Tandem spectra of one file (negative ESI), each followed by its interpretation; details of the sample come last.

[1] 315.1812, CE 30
56.0395=15
59.0138=100 C2H3O2-
65.0771=14
87.0085=31 C3H3O3-
87.0448=13 C4H7O2-
91.0218=27
156.8380=12
309.3354=15
315.1814=25 precursor
Annotation: Ion formula C16H27O6-; adduct and structure open. A better scan would help confirm this. The spectrum may be mixed. Observed at 5.7 min.

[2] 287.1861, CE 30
59.0138=100 C2H3O2-
87.0089=7 C3H3O3-
99.0456=4
101.0700=4
178.0918=4
185.9628=9
203.9741=10
226.1414=4
227.9739=17
287.1863=5 precursor
Annotation: Ion formula probably C15H27O5-. Another ion of the same compound would help confirm this. The spectrum may be mixed. Observed at 5.7 min.

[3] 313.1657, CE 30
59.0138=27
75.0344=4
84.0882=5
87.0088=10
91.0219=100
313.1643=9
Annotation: Ion formula probably C16H25O6-. A better scan would help confirm this. Some main peaks are unassigned, so the spectrum may be mixed. The spectrum may be mixed. Observed at 5.7 min.

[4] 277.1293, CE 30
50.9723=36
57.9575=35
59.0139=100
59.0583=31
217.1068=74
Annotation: Ion formula probably C12H21O7-. A better scan would help confirm this. The spectrum may be mixed. Observed at 5.7 min.

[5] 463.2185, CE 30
59.0138=29 C2H3O2-
142.9033=14
217.0036=16
283.2650=100
306.3664=14
317.9791=15
Annotation: Ion formula probably C21H35O11-. Another ion of the same compound would help confirm this. The spectrum may be mixed. Observed at 5.7 min.

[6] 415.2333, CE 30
56.6824=20
59.0137=100 C2H3O2-
67.5642=18
87.0086=21 C3H3O3-
91.1341=17
93.5562=17
113.0607=19 C6H9O2-
180.4373=17
Annotation: Ion formula C21H35O8-; adduct and structure open. The spectrum may be mixed. Observed at 5.7 min.

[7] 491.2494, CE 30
59.0139=100 C2H3O2-
87.0086=54 C3H3O3-
132.8979=47
429.1232=45
Annotation: Ion formula probably C23H39O11-. Another ion of the same compound would help confirm this. The spectrum may be mixed. Observed at 5.7 min.

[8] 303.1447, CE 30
59.0139=100 C2H3O2-
87.0087=58 C3H3O3-
98.8693=24
134.9674=22
185.0826=30 C9H13O4-
216.7517=28
242.2664=29
297.0054=23
Annotation: Ion formula C14H23O7-; adduct and structure open. A better scan would help confirm this. The spectrum may be mixed. Observed at 5.7 min.

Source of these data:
Sample origin: Caenorhabditis elegans
Mass spectrometer: Thermo Orbitrap ID-X Tribrid
Study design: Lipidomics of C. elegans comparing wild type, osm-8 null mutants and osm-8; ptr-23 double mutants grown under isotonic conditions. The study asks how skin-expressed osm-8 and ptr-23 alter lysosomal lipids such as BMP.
Run details: time: day 1 adult; method: negative mode lipidomics, C18; genotype: osm-8(dr170) ptr-23(dr180) double mutant; medium: NGM plates with OP50, 51 mM NaCl; material: whole worms (day 1 adults)
Study: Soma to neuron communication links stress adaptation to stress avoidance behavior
